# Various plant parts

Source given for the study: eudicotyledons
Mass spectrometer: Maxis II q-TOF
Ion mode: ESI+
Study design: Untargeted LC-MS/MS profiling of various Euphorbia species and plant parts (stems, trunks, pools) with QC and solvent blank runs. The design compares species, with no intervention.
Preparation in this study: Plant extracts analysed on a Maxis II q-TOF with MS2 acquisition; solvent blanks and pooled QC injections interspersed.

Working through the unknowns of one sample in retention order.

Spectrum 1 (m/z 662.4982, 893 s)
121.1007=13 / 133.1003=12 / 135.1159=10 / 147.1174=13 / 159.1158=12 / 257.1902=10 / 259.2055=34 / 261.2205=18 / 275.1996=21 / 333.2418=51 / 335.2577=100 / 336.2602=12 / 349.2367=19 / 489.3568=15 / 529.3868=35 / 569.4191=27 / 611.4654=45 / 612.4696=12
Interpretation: Best ion formula, uncertain: C39H68NO7+.
Peak assignments: 257.1902 = C18H25O+; 259.2055 = C18H27O+; 261.2205 = C18H29O+; 275.1996 = C18H27O2+; 333.2418 = C21H33O3+; 335.2577 = C21H35O3+; 349.2367 = C21H33O4+; 489.3568 = C30H49O5+ (C9H19NO2 lost); 529.3868 = C33H53O5+ (C6H15NO2 lost); 569.4191 = C36H57O5+ (C3H11NO2 lost)

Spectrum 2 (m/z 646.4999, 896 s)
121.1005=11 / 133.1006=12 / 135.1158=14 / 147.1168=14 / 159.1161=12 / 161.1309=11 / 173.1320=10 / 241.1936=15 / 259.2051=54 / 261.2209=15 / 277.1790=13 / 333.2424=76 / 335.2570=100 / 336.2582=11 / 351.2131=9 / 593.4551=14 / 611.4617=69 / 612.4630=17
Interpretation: Best ion formula, uncertain: C39H68NO6+.
Peak assignments: 173.1320 = C13H17+; 241.1936 = C18H25+; 259.2051 = C18H27O+; 261.2209 = C18H29O+; 277.1790 = C17H25O3+; 333.2424 = C21H33O3+; 335.2570 = C21H35O3+; 593.4551 = C39H61O4+ (2 H2O + NH3 lost); 611.4617 = C39H63O5+ (H2O + NH3 lost)

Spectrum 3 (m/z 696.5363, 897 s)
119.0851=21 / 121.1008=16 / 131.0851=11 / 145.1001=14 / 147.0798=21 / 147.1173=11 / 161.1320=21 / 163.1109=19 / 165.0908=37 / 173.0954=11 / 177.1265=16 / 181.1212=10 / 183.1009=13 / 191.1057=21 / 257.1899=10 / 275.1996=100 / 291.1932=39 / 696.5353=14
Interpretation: Best ion formula, uncertain: C40H74NO8+. A better scan would help confirm this.
Peak assignments: 119.0851 = C9H11+; 131.0851 = C10H11+; 147.0798 = C10H11O+; 163.1109 = C11H15O+; 165.0908 = C10H13O2+; 173.0954 = C12H13O+; 177.1265 = C12H17O+; 181.1212 = C11H17O2+; 183.1009 = C10H15O3+; 191.1057 = C12H15O2+; 257.1899 = C18H25O+; 275.1996 = C18H27O2+; 291.1932 = C18H27O3+; 696.5353 = precursor

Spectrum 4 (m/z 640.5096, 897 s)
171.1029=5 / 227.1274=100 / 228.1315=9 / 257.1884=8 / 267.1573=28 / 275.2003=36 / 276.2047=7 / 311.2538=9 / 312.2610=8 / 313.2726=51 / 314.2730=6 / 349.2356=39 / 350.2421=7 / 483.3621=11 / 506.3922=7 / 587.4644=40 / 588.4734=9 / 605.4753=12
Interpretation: Best ion formula, uncertain: C37H70NO7+.
Peak assignments: 227.1274 = C12H19O4+; 257.1884 = C18H25O+; 267.1573 = C15H23O4+; 275.2003 = C18H27O2+; 313.2726 = C19H37O3+; 349.2356 = C21H33O4+; 587.4644 = C37H63O5+ (2 H2O + NH3 lost); 605.4753 = C37H65O6+ (H2O + NH3 lost)

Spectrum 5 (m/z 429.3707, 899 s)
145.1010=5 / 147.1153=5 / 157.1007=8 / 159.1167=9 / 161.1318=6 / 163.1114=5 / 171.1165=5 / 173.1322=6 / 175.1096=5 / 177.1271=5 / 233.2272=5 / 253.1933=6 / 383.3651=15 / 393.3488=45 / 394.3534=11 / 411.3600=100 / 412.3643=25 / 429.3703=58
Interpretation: C29H49O2+; most likely C29H48O2 as [M+H]+. No structure assigned.
Structure candidates for C29H48O2 [M+H]+, most likely first: CCC(CCC(C)C1CCC2C3C(=O)C=C4CC(O)CCC4(C)C3CCC12C)C(C)C (11%); CCC(CCC(C)C1CCC2C3C(C=O)=C4CC(O)CCC4(C)C3CCC12C)C(C)C (8%); Stigmastane-3,6-dione, CCC(CCC(C)C1CCC2C3CC(=O)C4CC(=O)CCC4(C)C3CCC12C)C(C)C (4%); something else (77%)
Peak assignments: 157.1007 = C12H13+; 163.1114 = C11H15O+; 171.1165 = C13H15+; 173.1322 = C13H17+; 177.1271 = C12H17O+; 233.2272 = C17H29+ (C12H20O2 lost); 383.3651 = C28H47+ (CH2O2 lost); 393.3488 = C29H45+ (2 H2O lost); 411.3600 = C29H47O+ (H2O lost); 429.3703 = precursor

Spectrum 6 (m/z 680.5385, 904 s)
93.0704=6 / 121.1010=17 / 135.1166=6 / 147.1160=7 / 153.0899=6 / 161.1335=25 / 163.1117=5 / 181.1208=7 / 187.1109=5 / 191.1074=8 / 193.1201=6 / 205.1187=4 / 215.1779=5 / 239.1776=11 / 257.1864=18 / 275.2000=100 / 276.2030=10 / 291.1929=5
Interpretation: Low-mass fragments fit 93.0704 C7H9+. Formula: undetermined. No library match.

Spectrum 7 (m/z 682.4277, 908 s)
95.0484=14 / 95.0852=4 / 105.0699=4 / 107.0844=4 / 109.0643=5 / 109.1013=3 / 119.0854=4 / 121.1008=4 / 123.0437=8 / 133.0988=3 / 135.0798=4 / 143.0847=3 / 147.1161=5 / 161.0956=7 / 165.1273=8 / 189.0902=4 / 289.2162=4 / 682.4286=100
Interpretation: Low-mass fragments fit 165.1273 C11H17O+, 143.0847 C11H11+, 119.0854 C9H11+, 109.1013 C8H13+, 107.0844 C8H11+, 105.0699 C8H9+, 95.0852 C7H11+. Formula candidates: C40H60NO8+ 0.23. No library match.

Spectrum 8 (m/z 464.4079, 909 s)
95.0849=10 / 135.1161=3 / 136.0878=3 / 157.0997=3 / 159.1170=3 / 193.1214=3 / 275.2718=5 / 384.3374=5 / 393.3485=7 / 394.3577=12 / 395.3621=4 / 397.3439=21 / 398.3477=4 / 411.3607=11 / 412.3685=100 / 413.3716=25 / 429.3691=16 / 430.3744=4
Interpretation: C29H54NO3+; most likely C29H50O3 as [M+NH4]+. No structure assigned. Class: Steroids and steroid derivatives.
Peak assignments: 95.0849 = C7H11+; 275.2718 = C20H35+ (C9H19NO3 lost); 393.3485 = C29H45+ (H9NO3 lost); 394.3577 = C29H46+•; 397.3439 = C28H45O+ (CH9NO2 lost); 411.3607 = C29H47O+ (2 H2O + NH3 lost); 412.3685 = C29H48O+•; 429.3691 = C29H49O2+ (H2O + NH3 lost)

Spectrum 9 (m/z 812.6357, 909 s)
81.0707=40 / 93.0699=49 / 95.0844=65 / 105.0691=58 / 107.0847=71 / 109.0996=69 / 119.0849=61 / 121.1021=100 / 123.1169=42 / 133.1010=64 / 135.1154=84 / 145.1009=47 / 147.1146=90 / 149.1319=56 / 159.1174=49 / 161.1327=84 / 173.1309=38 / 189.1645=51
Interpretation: Best ion formula, uncertain: C50H86NO7+.
Peak assignments: 93.0699 = C7H9+; 95.0844 = C7H11+; 105.0691 = C8H9+; 107.0847 = C8H11+; 119.0849 = C9H11+; 123.1169 = C9H15+; 149.1319 = C11H17+; 173.1309 = C13H17+

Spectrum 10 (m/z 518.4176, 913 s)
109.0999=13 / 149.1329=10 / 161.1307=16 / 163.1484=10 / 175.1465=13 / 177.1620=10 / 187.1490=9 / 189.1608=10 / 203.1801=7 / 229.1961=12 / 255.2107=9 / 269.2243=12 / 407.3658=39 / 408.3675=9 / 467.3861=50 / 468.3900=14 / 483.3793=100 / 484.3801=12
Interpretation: C32H56NO4+; most likely C32H52O4 as [M+NH4]+. No structure assigned.
Peak assignments: 109.0999 = C8H13+; 149.1329 = C11H17+; 163.1484 = C12H19+; 203.1801 = C15H23+; 255.2107 = C19H27+; 269.2243 = C20H29+; 407.3658 = C30H47+ (C2H9NO4 lost); 483.3793 = C32H51O3+ (H2O + NH3 lost)

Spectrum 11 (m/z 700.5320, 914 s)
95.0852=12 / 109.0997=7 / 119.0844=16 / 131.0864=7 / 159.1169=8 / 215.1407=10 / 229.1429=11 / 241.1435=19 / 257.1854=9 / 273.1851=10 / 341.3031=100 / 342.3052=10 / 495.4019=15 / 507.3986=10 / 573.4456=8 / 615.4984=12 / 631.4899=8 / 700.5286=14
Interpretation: Best ion formula, uncertain: C39H74NO9+.
Peak assignments: 95.0852 = C7H11+; 119.0844 = C9H11+; 229.1429 = C12H21O4+; 241.1435 = C13H21O4+; 273.1851 = C18H25O2+; 341.3031 = C21H41O3+; 495.4019 = C30H55O5+; 700.5286 = precursor

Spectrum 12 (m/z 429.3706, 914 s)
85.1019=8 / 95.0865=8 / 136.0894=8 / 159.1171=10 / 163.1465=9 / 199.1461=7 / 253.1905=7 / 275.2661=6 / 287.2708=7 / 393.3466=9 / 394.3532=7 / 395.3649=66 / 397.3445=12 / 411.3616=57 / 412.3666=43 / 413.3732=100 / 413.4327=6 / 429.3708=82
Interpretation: Best ion formula, uncertain: C29H49O2+.

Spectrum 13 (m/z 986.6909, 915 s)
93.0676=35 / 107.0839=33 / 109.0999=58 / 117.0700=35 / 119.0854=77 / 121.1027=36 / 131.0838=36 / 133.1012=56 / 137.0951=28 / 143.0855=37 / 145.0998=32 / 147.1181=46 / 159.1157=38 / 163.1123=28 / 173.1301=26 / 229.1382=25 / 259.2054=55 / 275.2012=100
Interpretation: Low-mass fragments fit 143.0855 C11H11+, 119.0854 C9H11+, 117.0700 C9H9+. Formula: undetermined. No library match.

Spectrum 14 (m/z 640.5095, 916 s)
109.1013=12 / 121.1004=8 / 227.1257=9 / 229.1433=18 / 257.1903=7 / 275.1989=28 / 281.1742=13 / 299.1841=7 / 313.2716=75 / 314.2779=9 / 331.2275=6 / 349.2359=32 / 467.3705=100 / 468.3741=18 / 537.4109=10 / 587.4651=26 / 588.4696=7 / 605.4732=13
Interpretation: Best ion formula, uncertain: C37H70NO7+.
Peak assignments: 109.1013 = C8H13+; 227.1257 = C12H19O4+; 229.1433 = C12H21O4+; 257.1903 = C18H25O+; 275.1989 = C18H27O2+; 281.1742 = C16H25O4+; 299.1841 = C16H27O5+; 313.2716 = C19H37O3+; 331.2275 = C21H31O3+; 349.2359 = C21H33O4+; 467.3705 = C28H51O5+ (C9H19NO2 lost); 537.4109 = C32H57O6+ (C5H13NO lost); 587.4651 = C37H63O5+ (2 H2O + NH3 lost); 605.4732 = C37H65O6+ (H2O + NH3 lost)

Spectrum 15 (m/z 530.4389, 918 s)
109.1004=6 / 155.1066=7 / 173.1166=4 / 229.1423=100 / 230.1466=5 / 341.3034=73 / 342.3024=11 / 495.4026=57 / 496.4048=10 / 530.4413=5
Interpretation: Best ion formula, uncertain: C30H60NO6+.
Peak assignments: 109.1004 = C8H13+; 155.1066 = C9H15O2+; 173.1166 = C9H17O3+; 229.1423 = C12H21O4+; 341.3034 = C21H41O3+ (C9H19NO3 lost); 495.4026 = C30H55O5+ (H2O + NH3 lost); 530.4413 = precursor

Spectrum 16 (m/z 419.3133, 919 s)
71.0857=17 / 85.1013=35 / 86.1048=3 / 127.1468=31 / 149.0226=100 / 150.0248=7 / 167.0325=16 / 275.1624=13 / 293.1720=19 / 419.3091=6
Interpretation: [M+H]+ of C26H42O4; a weak lead is Diisononyl phthalate, CC(C)CCCCCCOC(=O)c1ccccc1C(=O)OCCCCCCC(C)C or something close to it.
Structure candidates for C26H42O4 [M+H]+, most likely first: Diisononyl phthalate, CC(C)CCCCCCOC(=O)c1ccccc1C(=O)OCCCCCCC(C)C (56%); Bis(3,5,5-trimethylhexyl) phthalate, CC(CCOC(=O)c1ccccc1C(=O)OCCC(C)CC(C)(C)C)CC(C)(C)C (8%); something else (36%)
Peak assignments: 71.0857 = C5H11+; 85.1013 = C6H13+; 149.0226 = C8H5O3+; 167.0325 = C8H7O4+; 275.1624 = C17H23O3+ (C9H20O lost)

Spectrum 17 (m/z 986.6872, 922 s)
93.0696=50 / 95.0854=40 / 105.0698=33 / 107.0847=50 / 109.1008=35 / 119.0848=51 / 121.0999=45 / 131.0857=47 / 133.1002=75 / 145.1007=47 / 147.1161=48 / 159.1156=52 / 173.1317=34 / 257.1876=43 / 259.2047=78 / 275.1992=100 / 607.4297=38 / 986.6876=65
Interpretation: Low-mass fragments fit 173.1317 C13H17+, 131.0857 C10H11+, 119.0848 C9H11+, 109.1008 C8H13+, 107.0847 C8H11+, 105.0698 C8H9+, 95.0854 C7H11+, 93.0696 C7H9+. Formula: undetermined. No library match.

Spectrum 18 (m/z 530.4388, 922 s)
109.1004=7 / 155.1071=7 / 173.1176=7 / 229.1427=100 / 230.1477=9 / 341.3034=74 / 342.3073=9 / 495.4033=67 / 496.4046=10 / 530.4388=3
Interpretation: Best ion formula, uncertain: C30H60NO6+.
Peak assignments: 109.1004 = C8H13+; 155.1071 = C9H15O2+; 173.1176 = C9H17O3+; 229.1427 = C12H21O4+; 341.3034 = C21H41O3+ (C9H19NO3 lost); 495.4033 = C30H55O5+ (H2O + NH3 lost); 530.4388 = precursor

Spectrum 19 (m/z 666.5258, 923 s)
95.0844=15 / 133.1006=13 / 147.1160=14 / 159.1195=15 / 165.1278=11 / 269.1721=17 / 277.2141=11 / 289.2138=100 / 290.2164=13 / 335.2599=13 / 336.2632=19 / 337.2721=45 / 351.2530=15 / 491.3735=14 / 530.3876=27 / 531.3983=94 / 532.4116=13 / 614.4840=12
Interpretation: C39H72NO7+; most likely C39H68O7 as [M+NH4]+. No structure assigned. A better scan would help confirm this.
Peak assignments: 95.0844 = C7H11+; 165.1278 = C11H17O+; 277.2141 = C18H29O2+; 289.2138 = C19H29O2+; 335.2599 = C24H33N+•; 336.2632 = C21H36O3+•; 337.2721 = C21H37O3+; 351.2530 = C21H35O4+; 491.3735 = C30H51O5+ (C9H21NO2 lost); 532.4116 = C33H56O5+•

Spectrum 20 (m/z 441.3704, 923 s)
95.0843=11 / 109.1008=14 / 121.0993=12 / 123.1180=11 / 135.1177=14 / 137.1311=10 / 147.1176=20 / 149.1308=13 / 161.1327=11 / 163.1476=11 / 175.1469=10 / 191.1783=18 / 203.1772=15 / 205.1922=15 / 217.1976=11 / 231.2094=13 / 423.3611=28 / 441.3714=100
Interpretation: Ion formula C30H49O2+; adduct and structure open.

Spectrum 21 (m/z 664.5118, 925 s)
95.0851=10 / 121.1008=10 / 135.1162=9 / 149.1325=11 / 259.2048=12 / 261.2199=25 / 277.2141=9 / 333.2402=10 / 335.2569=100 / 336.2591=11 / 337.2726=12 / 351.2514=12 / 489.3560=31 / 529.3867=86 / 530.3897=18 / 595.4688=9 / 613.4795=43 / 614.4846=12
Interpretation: Best ion formula, uncertain: C39H70NO7+.
Peak assignments: 95.0851 = C7H11+; 149.1325 = C11H17+; 259.2048 = C18H27O+; 261.2199 = C18H29O+; 277.2141 = C18H29O2+; 333.2402 = C21H33O3+; 335.2569 = C21H35O3+; 337.2726 = C21H37O3+; 351.2514 = C21H35O4+; 489.3560 = C30H49O5+ (C9H21NO2 lost)

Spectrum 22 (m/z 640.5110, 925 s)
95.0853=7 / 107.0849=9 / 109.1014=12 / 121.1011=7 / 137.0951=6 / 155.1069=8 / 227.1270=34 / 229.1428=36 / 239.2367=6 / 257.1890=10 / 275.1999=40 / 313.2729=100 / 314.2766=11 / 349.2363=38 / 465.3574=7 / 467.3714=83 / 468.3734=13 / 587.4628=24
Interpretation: Best ion formula, uncertain: C37H70NO7+.
Peak assignments: 95.0853 = C7H11+; 107.0849 = C8H11+; 109.1014 = C8H13+; 137.0951 = C9H13O+; 155.1069 = C9H15O2+; 227.1270 = C12H19O4+; 229.1428 = C12H21O4+; 239.2367 = C16H31O+; 257.1890 = C18H25O+; 275.1999 = C18H27O2+; 313.2729 = C19H37O3+; 349.2363 = C21H33O4+; 465.3574 = C28H49O5+ (C9H21NO2 lost); 467.3714 = C28H51O5+ (C9H19NO2 lost); 587.4628 = C37H63O5+ (2 H2O + NH3 lost)

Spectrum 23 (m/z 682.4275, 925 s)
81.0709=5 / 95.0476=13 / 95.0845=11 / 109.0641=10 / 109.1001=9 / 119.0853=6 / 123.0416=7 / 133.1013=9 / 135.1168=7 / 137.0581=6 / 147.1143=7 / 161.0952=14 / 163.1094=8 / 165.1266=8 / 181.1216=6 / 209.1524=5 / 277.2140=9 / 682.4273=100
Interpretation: Low-mass fragments fit 119.0853 C9H11+, 109.1001 C8H13+, 95.0845 C7H11+. Formula: undetermined. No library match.

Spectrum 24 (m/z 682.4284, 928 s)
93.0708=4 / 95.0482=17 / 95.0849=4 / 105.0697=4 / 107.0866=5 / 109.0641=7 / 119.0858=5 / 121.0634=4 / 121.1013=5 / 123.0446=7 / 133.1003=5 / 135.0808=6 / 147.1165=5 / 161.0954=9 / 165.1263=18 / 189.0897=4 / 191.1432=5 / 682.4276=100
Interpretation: Low-mass fragments fit 135.0808 C9H11O+, 123.0446 C7H7O2+, 119.0858 C9H11+, 105.0697 C8H9+, 95.0849 C7H11+. Formula candidates: C40H60NO8+ 0.19. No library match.

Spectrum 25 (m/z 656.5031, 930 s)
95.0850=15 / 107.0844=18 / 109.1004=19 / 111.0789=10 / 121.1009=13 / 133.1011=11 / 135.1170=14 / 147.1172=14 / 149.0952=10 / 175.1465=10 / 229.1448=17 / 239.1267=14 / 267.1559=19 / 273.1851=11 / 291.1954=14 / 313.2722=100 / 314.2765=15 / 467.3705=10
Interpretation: C37H70NO8+; most likely C37H66O8 as [M+NH4]+. No structure assigned. Class: Fatty Acyls.
Peak assignments: 95.0850 = C7H11+; 107.0844 = C8H11+; 109.1004 = C8H13+; 149.0952 = C10H13O+; 175.1465 = C13H19+; 229.1448 = C15H19NO+•; 239.1267 = C13H19O4+; 273.1851 = C18H25O2+; 291.1954 = C18H27O3+; 313.2722 = C19H37O3+; 467.3705 = C28H51O5+ (C9H19NO3 lost)
